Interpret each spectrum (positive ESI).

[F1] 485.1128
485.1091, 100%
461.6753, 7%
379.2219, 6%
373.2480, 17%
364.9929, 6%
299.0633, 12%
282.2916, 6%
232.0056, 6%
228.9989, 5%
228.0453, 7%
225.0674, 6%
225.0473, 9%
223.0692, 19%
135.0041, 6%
Tentative composition C23H21F3N2NaO3S+. This ion alone may not settle the call. Observed at 420 s.
Assigned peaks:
232.0056 C11H6NO3S+
485.1091 C23H21F3N2NaO3S+ precursor

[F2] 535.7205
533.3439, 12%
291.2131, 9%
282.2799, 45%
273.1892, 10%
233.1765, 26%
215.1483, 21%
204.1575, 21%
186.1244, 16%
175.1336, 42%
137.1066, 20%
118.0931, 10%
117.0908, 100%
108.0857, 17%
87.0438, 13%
By mass alone: 137.1066 C8H13N2+, 87.0438 C4H7O2+. No confident formula. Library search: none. Observed at 523 s.

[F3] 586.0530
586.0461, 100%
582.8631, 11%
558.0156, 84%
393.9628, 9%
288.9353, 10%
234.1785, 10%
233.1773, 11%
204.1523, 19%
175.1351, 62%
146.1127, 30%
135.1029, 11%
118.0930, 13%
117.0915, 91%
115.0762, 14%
By mass alone: 117.0915 C6H13O2+. No confident formula. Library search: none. Observed at 552 s.

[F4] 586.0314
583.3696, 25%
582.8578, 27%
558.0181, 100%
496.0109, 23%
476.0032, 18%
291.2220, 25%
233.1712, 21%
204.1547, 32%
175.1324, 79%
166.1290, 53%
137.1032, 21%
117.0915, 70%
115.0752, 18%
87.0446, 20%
By mass alone: 117.0915 C6H13O2+, 87.0446 C4H7O2+. No confident formula. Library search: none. Observed at 560 s.

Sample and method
Instrument: maXis
Study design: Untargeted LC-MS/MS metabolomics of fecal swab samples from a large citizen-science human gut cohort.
Run type: blank
Dataset: AmericanGut3K dataset
